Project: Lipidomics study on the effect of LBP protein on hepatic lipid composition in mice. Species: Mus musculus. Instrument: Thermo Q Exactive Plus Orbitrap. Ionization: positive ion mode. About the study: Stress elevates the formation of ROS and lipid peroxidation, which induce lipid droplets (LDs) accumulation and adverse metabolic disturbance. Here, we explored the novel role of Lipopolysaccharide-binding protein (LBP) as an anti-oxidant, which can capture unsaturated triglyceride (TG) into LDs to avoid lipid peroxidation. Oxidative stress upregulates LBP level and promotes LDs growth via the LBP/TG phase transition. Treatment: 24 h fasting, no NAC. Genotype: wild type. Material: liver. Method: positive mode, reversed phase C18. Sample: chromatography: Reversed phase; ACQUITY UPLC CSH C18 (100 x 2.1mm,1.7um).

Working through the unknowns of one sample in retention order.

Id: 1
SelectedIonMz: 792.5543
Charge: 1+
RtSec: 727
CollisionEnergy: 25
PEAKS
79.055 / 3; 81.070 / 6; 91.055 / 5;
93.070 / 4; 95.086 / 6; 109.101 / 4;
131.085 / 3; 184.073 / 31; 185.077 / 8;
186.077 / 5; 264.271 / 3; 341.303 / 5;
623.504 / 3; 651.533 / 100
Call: The ion is C45H79NO8P+.

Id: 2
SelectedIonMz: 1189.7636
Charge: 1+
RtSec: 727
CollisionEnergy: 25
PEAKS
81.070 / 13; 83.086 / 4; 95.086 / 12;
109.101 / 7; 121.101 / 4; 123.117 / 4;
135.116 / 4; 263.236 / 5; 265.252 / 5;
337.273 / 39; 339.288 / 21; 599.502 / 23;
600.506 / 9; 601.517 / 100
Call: Low-mass fragments fit 109.101 C8H13+, 95.086 C7H11+, 81.070 C6H9+. No confident formula. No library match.

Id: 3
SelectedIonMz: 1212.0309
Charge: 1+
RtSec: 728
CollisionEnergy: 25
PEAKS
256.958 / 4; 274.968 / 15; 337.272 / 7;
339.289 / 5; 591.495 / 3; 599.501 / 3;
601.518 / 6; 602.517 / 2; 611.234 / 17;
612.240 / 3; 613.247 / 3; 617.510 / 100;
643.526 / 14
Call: The ion is C74H140NaO10+. This ion alone may not settle the call. Some main peaks are unassigned, so the spectrum may be mixed.

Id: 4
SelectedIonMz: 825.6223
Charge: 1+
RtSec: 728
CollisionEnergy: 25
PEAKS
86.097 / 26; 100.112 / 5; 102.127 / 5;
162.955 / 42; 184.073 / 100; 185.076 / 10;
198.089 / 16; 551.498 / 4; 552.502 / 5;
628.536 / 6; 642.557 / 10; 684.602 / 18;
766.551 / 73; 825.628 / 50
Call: Losses from the precursor: C3H9N to 766.551. Low-mass fragments fit 100.112 C6H14N+, 86.097 C5H12N+. No confident formula. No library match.

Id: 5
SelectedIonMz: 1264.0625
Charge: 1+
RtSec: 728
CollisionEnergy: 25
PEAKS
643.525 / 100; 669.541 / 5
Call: The ion is C78H144NaO10+. This ion alone may not settle the call. Some main peaks are unassigned, so the spectrum may be mixed.

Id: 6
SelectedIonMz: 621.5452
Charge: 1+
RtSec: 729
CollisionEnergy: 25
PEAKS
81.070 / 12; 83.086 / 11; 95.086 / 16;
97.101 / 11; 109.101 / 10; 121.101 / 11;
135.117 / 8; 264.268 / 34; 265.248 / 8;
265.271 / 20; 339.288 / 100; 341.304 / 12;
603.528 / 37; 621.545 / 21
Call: The ion is C39H73O5+.

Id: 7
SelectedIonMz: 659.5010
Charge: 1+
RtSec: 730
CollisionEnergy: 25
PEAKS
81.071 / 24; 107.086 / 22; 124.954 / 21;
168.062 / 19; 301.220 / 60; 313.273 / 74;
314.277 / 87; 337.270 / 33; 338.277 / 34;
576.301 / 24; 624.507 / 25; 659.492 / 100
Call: Low-mass fragments fit 107.086 C8H11+, 81.071 C6H9+. No confident formula. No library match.

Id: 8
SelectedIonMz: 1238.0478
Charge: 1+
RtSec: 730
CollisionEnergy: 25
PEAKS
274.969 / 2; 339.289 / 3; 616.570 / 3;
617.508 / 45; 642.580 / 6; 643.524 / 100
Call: Ion formula probably C78H141O10+. This ion alone may not settle the call. Some main peaks are unassigned, so the spectrum may be mixed.

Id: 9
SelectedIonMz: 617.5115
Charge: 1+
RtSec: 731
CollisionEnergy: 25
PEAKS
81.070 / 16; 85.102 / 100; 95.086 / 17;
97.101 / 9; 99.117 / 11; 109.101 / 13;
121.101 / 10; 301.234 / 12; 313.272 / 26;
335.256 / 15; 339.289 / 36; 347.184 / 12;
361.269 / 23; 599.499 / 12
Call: C37H70NaO5+; most likely C37H70O5 as [M+Na]+. No structure assigned.
Peaks:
m/z 335.256 C19H36NaO3+
m/z 121.101 C9H13+
m/z 109.101 C8H13+
m/z 99.117 C7H15+
m/z 97.101 C7H13+
m/z 95.086 C7H11+
m/z 85.102 C6H13+
m/z 81.070 C6H9+

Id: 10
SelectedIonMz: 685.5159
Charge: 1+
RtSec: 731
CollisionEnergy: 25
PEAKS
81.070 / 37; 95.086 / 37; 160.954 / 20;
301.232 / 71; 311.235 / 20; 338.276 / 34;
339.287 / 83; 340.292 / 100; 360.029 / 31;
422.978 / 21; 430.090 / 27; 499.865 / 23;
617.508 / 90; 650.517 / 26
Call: The ion is C41H74KO5+. This ion alone may not settle the call.

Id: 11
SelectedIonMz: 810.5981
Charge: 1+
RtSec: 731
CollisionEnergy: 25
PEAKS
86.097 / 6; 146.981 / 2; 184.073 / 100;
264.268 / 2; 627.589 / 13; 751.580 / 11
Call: C46H85NO8P+; most likely C46H84NO8P as [M+H]+. No structure assigned. Class: Glycerophospholipids.
Peaks:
m/z 184.073 C5H15NO4P+
m/z 86.097 C5H12N+

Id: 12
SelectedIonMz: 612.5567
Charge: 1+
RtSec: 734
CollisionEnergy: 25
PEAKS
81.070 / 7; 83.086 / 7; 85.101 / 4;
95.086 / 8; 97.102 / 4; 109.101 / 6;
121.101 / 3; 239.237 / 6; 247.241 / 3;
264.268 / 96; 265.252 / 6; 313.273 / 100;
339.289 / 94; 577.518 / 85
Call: The ion is C37H74NO5+. Class: Glycerolipids.
Peaks:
m/z 577.518 C37H69O4+ (loss of H2O + NH3)
m/z 339.289 C21H39O3+
m/z 265.252 C18H33O+
m/z 264.268 C18H34N+
m/z 239.237 C16H31O+
m/z 109.101 C8H13+
m/z 97.102 C7H13+
m/z 95.086 C7H11+
m/z 83.086 C6H11+
m/z 81.070 C6H9+

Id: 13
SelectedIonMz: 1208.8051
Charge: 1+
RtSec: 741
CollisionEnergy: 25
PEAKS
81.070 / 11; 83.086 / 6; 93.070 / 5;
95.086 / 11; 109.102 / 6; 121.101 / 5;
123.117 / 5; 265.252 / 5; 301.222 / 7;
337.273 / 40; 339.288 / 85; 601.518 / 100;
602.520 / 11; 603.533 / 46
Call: Ion formula probably C63H120NO16P2+. Some main peaks are unassigned, so the spectrum may be mixed.

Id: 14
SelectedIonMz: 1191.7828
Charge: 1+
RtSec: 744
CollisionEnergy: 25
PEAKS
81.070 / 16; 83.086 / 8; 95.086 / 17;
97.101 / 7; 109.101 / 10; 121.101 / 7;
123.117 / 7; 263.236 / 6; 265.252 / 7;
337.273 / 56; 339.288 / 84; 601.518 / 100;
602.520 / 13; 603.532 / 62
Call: The ion is C63H117O16P2+.

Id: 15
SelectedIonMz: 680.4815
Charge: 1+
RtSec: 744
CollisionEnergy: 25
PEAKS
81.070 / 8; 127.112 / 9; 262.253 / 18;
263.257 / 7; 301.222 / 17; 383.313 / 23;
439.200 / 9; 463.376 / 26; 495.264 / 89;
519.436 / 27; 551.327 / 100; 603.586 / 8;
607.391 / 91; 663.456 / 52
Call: Ion formula probably C42H67NO4P+. This ion alone may not settle the call.

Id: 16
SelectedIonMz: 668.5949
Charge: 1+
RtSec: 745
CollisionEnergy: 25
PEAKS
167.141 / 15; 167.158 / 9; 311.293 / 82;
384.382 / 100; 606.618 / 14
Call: The ion is C42H79NNaO3+. This ion alone may not settle the call.

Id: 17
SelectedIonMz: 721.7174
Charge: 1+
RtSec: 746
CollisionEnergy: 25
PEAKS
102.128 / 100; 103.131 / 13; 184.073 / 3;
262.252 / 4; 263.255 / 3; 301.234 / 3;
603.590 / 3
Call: Low-mass fragments fit 102.128 C6H16N+. Candidate ion formulas, none certain: C46H93N2O3+ 0.41. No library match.

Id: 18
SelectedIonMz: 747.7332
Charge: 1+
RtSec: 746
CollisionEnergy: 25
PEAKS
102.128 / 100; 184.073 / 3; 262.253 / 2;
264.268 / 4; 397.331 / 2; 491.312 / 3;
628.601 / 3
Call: Candidate ion formulas, none certain: C48H95N2O3+ 0.61. Top candidate: [M+H]+ of C48H94N2O3. Under C48H95N2O3+: peaks explained: 264.268 C18H34N+, 102.128 C6H16N+. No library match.

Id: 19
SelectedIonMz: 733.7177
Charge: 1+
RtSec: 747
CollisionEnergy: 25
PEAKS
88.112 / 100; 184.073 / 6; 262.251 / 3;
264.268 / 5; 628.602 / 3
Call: Candidate ion formulas, none certain: C47H93N2O3+ 0.57. Top candidate: [M+H]+ of C47H92N2O3. Under C47H93N2O3+: fragment formulas: 264.268 C18H34N+, 88.112 C5H14N+. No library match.

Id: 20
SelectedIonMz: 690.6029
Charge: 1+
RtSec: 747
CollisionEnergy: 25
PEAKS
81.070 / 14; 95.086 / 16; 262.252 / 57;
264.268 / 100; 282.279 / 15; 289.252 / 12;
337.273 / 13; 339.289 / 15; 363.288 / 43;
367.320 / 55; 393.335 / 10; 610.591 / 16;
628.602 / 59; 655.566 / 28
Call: Ion formula probably C43H80NO5+. Class: Glycerolipids.
Peaks:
m/z 655.566 C43H75O4+ (loss of H2O + NH3)
m/z 628.602 C42H78NO2+ (loss of CH2O3)
m/z 393.335 C25H45O3+
m/z 367.320 C23H43O3+
m/z 363.288 C23H39O3+
m/z 339.289 C21H39O3+
m/z 337.273 C21H37O3+
m/z 289.252 C20H33O+
m/z 282.279 C18H36NO+
m/z 264.268 C18H34N+
m/z 262.252 C18H32N+
m/z 95.086 C7H11+
m/z 81.070 C6H9+

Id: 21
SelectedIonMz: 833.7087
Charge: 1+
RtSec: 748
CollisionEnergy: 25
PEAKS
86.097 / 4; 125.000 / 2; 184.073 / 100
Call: Likely the lipid SM 42:0;O3 (C47H97N2O7P, [M+H]+).
Peaks:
m/z 184.073 C5H15NO4P+
m/z 86.097 C5H12N+

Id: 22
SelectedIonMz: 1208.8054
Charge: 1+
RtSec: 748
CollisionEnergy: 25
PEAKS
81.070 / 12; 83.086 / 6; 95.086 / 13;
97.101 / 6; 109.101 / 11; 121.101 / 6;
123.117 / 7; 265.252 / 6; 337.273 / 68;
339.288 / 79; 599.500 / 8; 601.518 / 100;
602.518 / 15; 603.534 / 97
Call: Ion formula probably C63H120NO16P2+. Some main peaks are unassigned, so the spectrum may be mixed.

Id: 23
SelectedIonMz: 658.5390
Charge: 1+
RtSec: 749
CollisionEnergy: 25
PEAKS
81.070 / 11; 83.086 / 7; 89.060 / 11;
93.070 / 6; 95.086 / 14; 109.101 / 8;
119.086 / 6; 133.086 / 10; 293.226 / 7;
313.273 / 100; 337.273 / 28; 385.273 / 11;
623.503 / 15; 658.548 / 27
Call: The ion is C41H72NO5+.

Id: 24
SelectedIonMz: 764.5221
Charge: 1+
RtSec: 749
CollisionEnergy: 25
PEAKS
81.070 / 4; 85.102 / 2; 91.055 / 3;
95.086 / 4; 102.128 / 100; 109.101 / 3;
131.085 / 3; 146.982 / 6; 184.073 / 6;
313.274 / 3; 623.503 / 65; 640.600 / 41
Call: The ion is C43H75NO8P+.

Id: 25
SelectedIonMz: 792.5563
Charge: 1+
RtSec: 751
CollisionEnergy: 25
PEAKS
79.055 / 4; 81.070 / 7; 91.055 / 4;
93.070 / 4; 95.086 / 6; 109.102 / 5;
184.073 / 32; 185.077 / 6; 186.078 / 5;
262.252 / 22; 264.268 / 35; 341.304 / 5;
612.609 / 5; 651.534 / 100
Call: The ion is C45H79NO8P+.

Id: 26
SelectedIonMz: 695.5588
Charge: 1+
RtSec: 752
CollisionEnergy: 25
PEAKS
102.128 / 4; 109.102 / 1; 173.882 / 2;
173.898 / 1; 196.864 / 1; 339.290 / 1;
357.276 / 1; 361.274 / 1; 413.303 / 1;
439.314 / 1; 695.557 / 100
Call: Ion formula probably C43H76NaO5+. A better scan would help confirm this.

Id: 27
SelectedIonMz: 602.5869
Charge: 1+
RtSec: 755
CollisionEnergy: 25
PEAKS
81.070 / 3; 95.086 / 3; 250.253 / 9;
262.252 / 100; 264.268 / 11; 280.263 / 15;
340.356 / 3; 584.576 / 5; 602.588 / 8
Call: Likely the lipid Cer 40:2;O2 (C40H77NO3, [M+H-H2O]+).
Peaks:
m/z 602.588 C40H76NO2+ (precursor)
m/z 584.576 C40H74NO+ (loss of H2O)
m/z 280.263 C18H34NO+
m/z 264.268 C18H34N+
m/z 262.252 C18H32N+
m/z 250.253 C17H32N+

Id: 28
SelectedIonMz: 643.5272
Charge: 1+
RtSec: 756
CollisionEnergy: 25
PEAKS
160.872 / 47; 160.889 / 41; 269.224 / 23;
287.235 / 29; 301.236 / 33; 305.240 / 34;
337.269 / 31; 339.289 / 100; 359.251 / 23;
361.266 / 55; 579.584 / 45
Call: The ion is C39H72NaO5+. A better scan would help confirm this.

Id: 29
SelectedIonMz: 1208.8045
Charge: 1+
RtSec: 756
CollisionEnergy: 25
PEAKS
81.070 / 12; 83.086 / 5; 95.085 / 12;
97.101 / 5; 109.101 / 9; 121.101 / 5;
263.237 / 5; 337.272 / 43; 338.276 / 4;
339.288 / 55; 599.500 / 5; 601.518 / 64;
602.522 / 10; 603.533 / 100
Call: Ion formula probably C63H120NO16P2+. Some main peaks are unassigned, so the spectrum may be mixed.
